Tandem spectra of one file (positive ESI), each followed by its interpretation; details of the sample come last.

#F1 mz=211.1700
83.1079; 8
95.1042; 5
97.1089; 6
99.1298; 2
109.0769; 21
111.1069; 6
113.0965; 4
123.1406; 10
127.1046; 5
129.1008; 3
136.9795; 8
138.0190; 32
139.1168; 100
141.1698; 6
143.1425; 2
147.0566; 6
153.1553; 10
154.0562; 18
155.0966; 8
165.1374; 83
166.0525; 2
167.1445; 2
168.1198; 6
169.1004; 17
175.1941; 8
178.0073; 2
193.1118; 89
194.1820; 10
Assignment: The ion is C13H23O2+. A better scan would help confirm this. Some main peaks are unassigned, so the spectrum may be mixed. tR 733 s.

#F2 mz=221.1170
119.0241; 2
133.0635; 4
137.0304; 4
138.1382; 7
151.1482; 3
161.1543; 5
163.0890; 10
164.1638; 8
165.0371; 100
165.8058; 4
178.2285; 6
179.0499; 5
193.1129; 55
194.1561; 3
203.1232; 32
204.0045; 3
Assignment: The ion is C13H17O3+. A better scan would help confirm this. Some main peaks are unassigned, so the spectrum may be mixed. tR 685 s.

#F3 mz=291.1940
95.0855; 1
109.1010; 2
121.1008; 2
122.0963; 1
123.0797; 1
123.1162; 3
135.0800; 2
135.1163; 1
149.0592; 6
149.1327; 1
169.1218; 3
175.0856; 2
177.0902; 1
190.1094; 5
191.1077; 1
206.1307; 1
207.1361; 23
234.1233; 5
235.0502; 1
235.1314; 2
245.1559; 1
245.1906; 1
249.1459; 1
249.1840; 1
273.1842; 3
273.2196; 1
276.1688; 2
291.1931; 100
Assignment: Losses from the precursor: H2O to 273.1842. Small ions: 123.1162 C9H15+, 121.1008 C9H13+, 109.1010 C8H13+, 95.0855 C7H11+. tR 704 s.

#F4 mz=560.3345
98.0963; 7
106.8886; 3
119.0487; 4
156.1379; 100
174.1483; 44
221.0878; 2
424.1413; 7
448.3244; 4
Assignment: Small ions: 98.0963 C6H12N+. Candidate ion formulas, none certain: C28H51NO8P+ 0.49. tR 619 s.

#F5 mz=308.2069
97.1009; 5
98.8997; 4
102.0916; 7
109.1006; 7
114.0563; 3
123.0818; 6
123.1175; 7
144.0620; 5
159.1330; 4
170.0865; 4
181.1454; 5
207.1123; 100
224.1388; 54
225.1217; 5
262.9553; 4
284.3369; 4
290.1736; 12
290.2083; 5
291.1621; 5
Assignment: Small ions: 102.0916 C5H12NO+, 97.1009 C7H13+. tR 735 s.

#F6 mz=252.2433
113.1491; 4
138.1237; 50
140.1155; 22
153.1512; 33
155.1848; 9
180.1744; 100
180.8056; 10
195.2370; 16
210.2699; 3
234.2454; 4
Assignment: C15H30N3+; most likely C15H29N3 as [M+H]+. No structure assigned. A better scan would help confirm this. tR 621 s.
Peak assignments: 180.1744: C12H22N+ (C3H8N2 lost)

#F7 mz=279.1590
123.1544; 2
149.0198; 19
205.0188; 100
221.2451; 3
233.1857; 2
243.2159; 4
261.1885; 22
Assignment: The ion is C16H23O4+. A better scan would help confirm this. Some main peaks are unassigned, so the spectrum may be mixed. tR 729 s.

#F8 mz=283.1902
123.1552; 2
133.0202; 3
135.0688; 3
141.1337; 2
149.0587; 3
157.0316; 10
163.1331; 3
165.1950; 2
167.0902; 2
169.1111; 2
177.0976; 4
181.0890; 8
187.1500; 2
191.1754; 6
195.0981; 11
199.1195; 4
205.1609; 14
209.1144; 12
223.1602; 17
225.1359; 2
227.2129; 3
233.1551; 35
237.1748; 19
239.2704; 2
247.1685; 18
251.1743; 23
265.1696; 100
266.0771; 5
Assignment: Best ion formula, uncertain: C16H27O4+. A better scan would help confirm this. Some main peaks are unassigned, so the spectrum may be mixed. tR 640 s.

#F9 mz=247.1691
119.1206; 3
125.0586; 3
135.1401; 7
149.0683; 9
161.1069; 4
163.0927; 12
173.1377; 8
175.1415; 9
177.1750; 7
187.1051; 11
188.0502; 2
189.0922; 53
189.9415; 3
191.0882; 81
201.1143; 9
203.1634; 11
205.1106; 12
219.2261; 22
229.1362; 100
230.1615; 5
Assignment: The ion is C16H23O2+. A better scan would help confirm this. Some main peaks are unassigned, so the spectrum may be mixed. tR 649 s.

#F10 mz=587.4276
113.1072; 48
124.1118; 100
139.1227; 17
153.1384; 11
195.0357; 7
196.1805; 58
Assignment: Small ions: 153.1384 C9H17N2+, 139.1227 C8H15N2+, 124.1118 C8H14N+, 113.1072 C6H13N2+. tR 675 s.

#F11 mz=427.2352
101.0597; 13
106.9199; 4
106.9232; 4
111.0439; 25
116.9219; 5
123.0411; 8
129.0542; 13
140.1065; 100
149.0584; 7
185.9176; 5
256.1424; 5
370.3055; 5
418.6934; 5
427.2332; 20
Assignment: Small ions: 111.0439 C6H7O2+, 101.0597 C5H9O2+. tR 679 s.

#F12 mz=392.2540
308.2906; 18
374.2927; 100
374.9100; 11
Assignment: The ion is C21H34N3O4+. A better scan would help confirm this. Some main peaks are unassigned, so the spectrum may be mixed. tR 702 s.

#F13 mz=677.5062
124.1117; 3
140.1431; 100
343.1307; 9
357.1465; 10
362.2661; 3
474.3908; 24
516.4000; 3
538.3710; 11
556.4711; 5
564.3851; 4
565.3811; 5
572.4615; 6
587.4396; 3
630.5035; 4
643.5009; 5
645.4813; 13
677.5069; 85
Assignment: Losses from the precursor: CH4O to 645.4813. Small ions: 140.1431 C9H18N+. tR 716 s.

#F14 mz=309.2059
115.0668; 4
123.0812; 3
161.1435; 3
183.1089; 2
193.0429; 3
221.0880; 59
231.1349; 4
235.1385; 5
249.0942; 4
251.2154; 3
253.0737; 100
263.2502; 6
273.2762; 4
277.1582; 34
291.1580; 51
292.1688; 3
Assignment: The ion is C18H29O4+. A better scan would help confirm this. Some main peaks are unassigned, so the spectrum may be mixed. tR 726 s.

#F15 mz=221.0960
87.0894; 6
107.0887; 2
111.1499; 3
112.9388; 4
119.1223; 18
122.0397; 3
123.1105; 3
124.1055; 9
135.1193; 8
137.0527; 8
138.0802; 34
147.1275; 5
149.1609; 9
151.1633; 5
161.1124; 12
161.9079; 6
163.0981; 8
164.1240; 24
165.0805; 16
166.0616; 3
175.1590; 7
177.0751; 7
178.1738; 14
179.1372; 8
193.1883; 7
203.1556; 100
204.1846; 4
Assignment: The ion is C16H13O+. A better scan would help confirm this. Some main peaks are unassigned, so the spectrum may be mixed. tR 631 s.

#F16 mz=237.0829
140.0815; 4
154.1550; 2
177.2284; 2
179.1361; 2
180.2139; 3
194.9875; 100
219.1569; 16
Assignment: Likely calcium adduct ion: CaC8H21O3S+. A better scan would help confirm this. tR 731 s.

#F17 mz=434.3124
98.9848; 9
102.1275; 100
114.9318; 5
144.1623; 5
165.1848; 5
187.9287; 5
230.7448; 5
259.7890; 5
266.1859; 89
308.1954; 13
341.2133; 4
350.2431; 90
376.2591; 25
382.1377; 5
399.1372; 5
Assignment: Small ions: 102.1275 C6H16N+. tR 697 s.

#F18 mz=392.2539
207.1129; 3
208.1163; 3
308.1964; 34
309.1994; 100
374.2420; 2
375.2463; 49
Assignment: Best ion formula, uncertain: C21H34N3O4+. A better scan would help confirm this. Some main peaks are unassigned, so the spectrum may be mixed. tR 659 s.

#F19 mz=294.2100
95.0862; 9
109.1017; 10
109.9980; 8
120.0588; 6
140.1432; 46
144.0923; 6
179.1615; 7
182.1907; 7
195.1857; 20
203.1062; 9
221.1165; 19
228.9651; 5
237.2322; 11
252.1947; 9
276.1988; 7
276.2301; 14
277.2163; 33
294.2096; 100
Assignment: Losses from the precursor: H2O to 276.1988. tR 751 s.

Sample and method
Species: Homo sapiens
Instrument: LTQ Orbitrap Velos
Extract: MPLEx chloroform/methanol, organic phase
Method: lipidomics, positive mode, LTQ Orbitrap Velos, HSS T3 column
Material: primary human airway epithelial cells
Treatment: mock infection
Time: 36 h
Title: Primary human airway epithelial cells lipidome response to an icMERS coronavirus
